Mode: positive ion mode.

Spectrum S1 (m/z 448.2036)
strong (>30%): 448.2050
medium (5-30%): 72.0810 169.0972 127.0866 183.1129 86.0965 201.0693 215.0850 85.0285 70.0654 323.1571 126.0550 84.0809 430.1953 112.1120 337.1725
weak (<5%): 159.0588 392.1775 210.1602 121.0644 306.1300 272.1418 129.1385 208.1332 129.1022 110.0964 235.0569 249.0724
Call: Tentative formulas, best first: C17H30N5O9+ (97% of fragment height); C18H34N5O4S2+ (100% of fragment height); C26H30N3O2S+ (100% of fragment height). If right, neutral C17H29N5O9, [M+H]+. Under C17H30N5O9+: fragments: 169.0972 C8H13N2O2+, 127.0866 C6H11N2O+, 72.0810 C4H10N+. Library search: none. Retention time: 36 s.

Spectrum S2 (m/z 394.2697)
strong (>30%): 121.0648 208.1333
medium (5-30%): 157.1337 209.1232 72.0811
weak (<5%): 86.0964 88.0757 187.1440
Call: Small ions: 157.1337 C8H17N2O+, 121.0648 C8H9O+, 72.0811 C4H10N+. Tentative formulas, best first: C21H36N3O4+ (92% of fragment height). If right, neutral C21H35N3O4, [M+H]+. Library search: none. Retention time: 36 s.

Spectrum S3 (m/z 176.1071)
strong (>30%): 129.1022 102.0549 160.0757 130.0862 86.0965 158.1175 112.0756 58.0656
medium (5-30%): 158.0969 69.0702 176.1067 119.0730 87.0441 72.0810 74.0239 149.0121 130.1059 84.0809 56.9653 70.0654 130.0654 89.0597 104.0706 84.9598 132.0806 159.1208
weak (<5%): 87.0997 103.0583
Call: Losses from the precursor: H2O to 158.0969. Ion formula C11H14NO+; adduct and structure open. This scan alone may not settle the call. Retention time: 37 s.

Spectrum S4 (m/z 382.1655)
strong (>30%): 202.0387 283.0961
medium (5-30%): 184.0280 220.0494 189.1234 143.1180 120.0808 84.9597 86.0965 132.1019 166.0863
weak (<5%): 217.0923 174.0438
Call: Small ions: 143.1180 C7H15N2O+, 132.1019 C6H14NO2+, 120.0808 C8H10N+, 86.0965 C5H12N+. Formula: undetermined. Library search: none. Retention time: 32 s.

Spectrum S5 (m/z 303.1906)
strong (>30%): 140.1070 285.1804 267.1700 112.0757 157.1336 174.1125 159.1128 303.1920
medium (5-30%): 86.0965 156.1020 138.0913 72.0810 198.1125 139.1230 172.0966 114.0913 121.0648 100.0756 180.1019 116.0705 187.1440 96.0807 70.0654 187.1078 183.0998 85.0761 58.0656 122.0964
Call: Losses from the precursor: H2O to 285.1804, 2 H2O to 267.1700, C6H10O4 to 157.1336. C14H27N2O5+; most likely C14H26N2O5 as [M+H]+. No structure assigned. This scan alone may not settle the call. Estimated probability 0.84. Retention time: 36 s.

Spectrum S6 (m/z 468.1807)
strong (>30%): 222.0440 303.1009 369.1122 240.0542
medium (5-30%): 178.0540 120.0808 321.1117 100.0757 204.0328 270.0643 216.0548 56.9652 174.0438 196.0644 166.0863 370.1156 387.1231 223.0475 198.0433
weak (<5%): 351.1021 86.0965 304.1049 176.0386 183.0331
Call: Small ions: 120.0808 C8H10N+, 100.0757 C5H10NO+. Formula: undetermined. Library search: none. Retention time: 30 s.

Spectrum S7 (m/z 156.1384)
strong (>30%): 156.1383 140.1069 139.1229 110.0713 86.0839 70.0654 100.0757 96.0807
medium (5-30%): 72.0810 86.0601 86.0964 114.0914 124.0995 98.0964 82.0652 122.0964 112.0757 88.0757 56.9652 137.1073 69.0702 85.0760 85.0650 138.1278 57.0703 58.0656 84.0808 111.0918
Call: Losses from the precursor: C3H6 to 114.0914, C4H8 to 100.0757, C5H8 to 88.0757. C9H18NO+; most likely C9H17NO as [M+H]+. No structure assigned. Estimated probability 0.76. Retention time: 32 s.

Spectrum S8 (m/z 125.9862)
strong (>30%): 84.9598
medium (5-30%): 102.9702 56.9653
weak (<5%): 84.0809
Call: Reads as calcium adduct ion (CaC3H4NO2+). Estimated probability 0.65. Retention time: 34 s.

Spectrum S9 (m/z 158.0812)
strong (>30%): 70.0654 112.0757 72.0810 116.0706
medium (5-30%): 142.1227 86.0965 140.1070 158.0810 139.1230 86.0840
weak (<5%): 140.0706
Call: Losses from the precursor: C2H2O to 116.0706, CH2O2 to 112.0757, C3H2O3 to 72.0810. C7H12NO3+; most likely C7H11NO3 as [M+H]+. No structure assigned. This scan alone may not settle the call. Estimated probability 0.76. Retention time: 34 s.

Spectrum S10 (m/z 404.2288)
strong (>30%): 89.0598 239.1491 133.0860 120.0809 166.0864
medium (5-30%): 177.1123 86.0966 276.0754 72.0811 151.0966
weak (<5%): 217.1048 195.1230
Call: Small ions: 120.0809 C8H10N+, 89.0598 C4H9O2+, 86.0966 C5H12N+, 72.0811 C4H10N+. Often a marker: 120.0809 (phenylalanine immonium), 89.0598 (polyethylene glycol unit); isomers are possible. Tentative formulas, best first: C19H34NO8+ (81% of fragment height). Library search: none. Retention time: 33 s.

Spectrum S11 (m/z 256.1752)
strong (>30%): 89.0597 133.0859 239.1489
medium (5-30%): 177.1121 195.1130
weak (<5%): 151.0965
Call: Losses from the precursor: NH3 to 239.1489. Main product ions: 239.1489 C10H23O6+, 177.1121 C8H17O4+, 89.0597 C4H9O2+. Likely pentaethylene glycol, OCCOCCOCCOCCOCCO or a close isomer (C10H22O6, [M+NH4]+). Likely class: Organooxygen compounds. Estimated probability 0.75. Retention time: 36 s.
Structure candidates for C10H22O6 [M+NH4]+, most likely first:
  pentaethylene glycol, OCCOCCOCCOCCOCCO, p=0.46
  other, p=0.54

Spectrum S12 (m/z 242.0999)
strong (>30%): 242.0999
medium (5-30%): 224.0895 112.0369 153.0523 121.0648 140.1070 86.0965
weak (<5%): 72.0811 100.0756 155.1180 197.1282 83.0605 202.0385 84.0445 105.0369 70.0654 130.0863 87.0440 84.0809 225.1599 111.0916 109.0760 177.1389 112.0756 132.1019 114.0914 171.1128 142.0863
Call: Losses from the precursor: H2O to 224.0895. Peaks explained: 224.0895 C9H15NNaO4+, 153.0523 C6H10NaO3+, 121.0648 C8H9O+, 112.0369 C3H7NNaO2+. [M+Na]+ of C9H17NO5, probably pantothenic acid, CC(C)(CO)C(O)C(=O)NCCC(=O)O. Estimated probability 0.78. Retention time: 30 s.
Structure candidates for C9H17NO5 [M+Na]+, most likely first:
  pantothenic acid, CC(C)(CO)C(O)C(=O)NCCC(=O)O, p=0.78
  2-[(2,4-dihydroxy-3,3-dimethylbutanoyl)amino]propanoic acid, CC(NC(=O)C(O)C(C)(C)CO)C(=O)O, p=0.07
  other, p=0.15

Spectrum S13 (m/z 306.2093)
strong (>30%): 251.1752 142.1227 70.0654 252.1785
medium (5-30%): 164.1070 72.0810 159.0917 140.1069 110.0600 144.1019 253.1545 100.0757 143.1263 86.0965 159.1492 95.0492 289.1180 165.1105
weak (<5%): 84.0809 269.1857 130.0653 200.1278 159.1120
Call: Small ions: 144.1019 C7H14NO2+, 142.1227 C8H16NO+, 100.0757 C5H10NO+, 72.0810 C4H10N+, 70.0654 C4H8N+. Often a marker: 70.0654 (proline immonium); isomers are possible. Formula: undetermined. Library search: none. Retention time: 36 s.

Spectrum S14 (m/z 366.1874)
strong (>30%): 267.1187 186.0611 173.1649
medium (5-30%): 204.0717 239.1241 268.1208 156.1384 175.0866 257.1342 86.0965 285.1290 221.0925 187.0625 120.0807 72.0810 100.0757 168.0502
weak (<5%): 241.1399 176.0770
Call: Small ions: 173.1649 C9H21N2O+, 156.1384 C9H18NO+, 120.0807 C8H10N+, 86.0965 C5H12N+, 72.0810 C4H10N+. Formula: undetermined. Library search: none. Retention time: 31 s.

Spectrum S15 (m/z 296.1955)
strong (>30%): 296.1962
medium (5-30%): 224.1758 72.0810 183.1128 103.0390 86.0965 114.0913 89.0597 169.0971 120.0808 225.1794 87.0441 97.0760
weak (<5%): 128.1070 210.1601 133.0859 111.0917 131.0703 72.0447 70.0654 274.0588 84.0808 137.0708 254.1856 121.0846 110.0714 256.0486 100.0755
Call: Small ions: 114.0913 C6H12NO+, 103.0390 C4H7O3+, 89.0597 C4H9O2+, 86.0965 C5H12N+, 72.0810 C4H10N+. Often a marker: 89.0597 (polyethylene glycol unit), 86.0965 (leucine or isoleucine immonium); isomers are possible. Tentative formulas, best first: C15H26N3O3+ (93% of fragment height). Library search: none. Retention time: 35 s.

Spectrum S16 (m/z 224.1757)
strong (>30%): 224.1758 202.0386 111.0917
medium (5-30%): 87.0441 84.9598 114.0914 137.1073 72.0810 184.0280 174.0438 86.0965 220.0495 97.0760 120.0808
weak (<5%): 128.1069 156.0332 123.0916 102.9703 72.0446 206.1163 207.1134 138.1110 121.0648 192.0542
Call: Ion formula C12H22N3O+; adduct and structure open. This scan alone may not settle the call. Retention time: 30 s.

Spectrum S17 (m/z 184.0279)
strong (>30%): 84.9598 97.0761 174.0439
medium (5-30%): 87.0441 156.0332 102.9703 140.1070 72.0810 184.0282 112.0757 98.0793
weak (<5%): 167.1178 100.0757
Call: Likely inorganic or metal-containing ion. This scan alone may not settle the call. Estimated probability 0.78. Retention time: 30 s.

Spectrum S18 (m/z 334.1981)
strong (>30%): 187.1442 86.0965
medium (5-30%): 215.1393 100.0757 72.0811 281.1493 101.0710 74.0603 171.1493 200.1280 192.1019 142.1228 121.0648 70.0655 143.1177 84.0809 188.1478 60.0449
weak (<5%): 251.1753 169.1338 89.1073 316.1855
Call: Tentatively Leu-Thr-Thr, CC(C)CC(N)C(=O)NC(C(=O)NC(C(=O)O)C(C)O)C(C)O or a related isomer (C14H27N3O6, [M+H]+). Estimated probability 0.51. Retention time: 33 s.
Structure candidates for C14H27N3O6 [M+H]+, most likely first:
  Leu-Thr-Thr, CC(C)CC(N)C(=O)NC(C(=O)NC(C(=O)O)C(C)O)C(C)O, p=0.28
  Ile-Thr-Thr, CCC(C)C(N)C(=O)NC(C(=O)NC(C(=O)O)C(C)O)C(C)O, p=0.08
  other, p=0.64

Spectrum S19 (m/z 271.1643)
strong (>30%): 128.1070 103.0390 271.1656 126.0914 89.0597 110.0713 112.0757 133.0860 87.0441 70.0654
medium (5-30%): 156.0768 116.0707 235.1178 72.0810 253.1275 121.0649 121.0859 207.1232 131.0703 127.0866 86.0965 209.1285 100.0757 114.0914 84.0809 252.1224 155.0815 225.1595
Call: Losses from the precursor: CH2O2 to 225.1595. Ion formula probably C13H23N2O4+. Estimated probability 0.59. Retention time: 32 s.

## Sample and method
Organism or sample type: Homo sapiens
Mass spectrometer: Q Exactive
Study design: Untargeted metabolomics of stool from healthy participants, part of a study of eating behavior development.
Sample: material: stool; method: C18 RP-UHPLC, Q Exactive, positive mode; clinical group: healthy; extract: ethanol-water (9:1)
Study: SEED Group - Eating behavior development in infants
Keywords: Metabolomics
